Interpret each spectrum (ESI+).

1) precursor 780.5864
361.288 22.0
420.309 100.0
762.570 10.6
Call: Likely formula C45H82NO7P ([M+H]+, ion C45H83NO7P+). Class: Glycerophospholipids. A better scan would help confirm this. Retention 22.9 min.
Peaks: 420.309: C25H42NO4+; 361.288: C27H37+

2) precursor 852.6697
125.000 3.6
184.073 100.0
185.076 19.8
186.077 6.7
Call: A weak lead: PC O-42:5, C50H92NO7P, [M+H]+. The selected precursor is its M+2 isotope peak. Retention 22.7 min.

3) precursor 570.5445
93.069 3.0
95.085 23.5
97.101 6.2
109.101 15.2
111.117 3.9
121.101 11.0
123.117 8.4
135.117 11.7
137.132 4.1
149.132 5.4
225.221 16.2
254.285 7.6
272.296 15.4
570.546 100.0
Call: Tentative composition C35H72NO4+. A better scan would help confirm this. Retention 22.5 min.
Peaks: 570.546: C35H72NO4+ (precursor); 225.221: C15H29O+; 149.132: C11H17+; 137.132: C10H17+; 135.117: C10H15+; 123.117: C9H15+; 121.101: C9H13+; 111.117: C8H15+; 109.101: C8H13+; 97.101: C7H13+; 95.085: C7H11+; 93.069: C7H9+

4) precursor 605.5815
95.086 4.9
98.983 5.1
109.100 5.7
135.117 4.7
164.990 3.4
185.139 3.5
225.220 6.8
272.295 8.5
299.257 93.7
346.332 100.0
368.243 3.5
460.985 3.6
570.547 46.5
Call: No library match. No formula scored well. Neutral losses: H2O + NH3 to 570.547. By mass alone: 109.100 C8H13+. Retention 22.4 min.

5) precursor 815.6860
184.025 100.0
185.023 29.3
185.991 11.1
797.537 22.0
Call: Tentative composition C47H94N2O6P+. The selected precursor is its M+2 isotope peak. Retention 22.9 min.

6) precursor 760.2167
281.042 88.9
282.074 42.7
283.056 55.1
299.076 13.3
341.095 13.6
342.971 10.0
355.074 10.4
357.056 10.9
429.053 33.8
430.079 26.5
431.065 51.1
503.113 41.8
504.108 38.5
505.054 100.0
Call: Likely siloxane background ion. A better scan would help confirm this. Retention 22.6 min.

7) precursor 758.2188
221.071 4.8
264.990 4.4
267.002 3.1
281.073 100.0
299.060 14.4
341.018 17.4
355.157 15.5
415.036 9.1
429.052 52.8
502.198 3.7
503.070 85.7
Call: Likely siloxane background ion. A better scan would help confirm this. Retention 22.6 min.

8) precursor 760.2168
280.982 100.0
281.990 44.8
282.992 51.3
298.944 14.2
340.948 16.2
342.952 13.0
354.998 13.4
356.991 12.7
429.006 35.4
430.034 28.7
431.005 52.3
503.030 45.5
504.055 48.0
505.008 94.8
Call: Likely siloxane background ion. A better scan would help confirm this. Retention 22.4 min.

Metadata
Mass spectrometer: LTQ Velos ETD
Study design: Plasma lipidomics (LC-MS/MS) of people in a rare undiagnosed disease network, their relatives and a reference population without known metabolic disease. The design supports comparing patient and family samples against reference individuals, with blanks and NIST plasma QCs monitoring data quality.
Run type: pooled QC
Method: LC-MS/MS lipidomics positive mode
Dataset: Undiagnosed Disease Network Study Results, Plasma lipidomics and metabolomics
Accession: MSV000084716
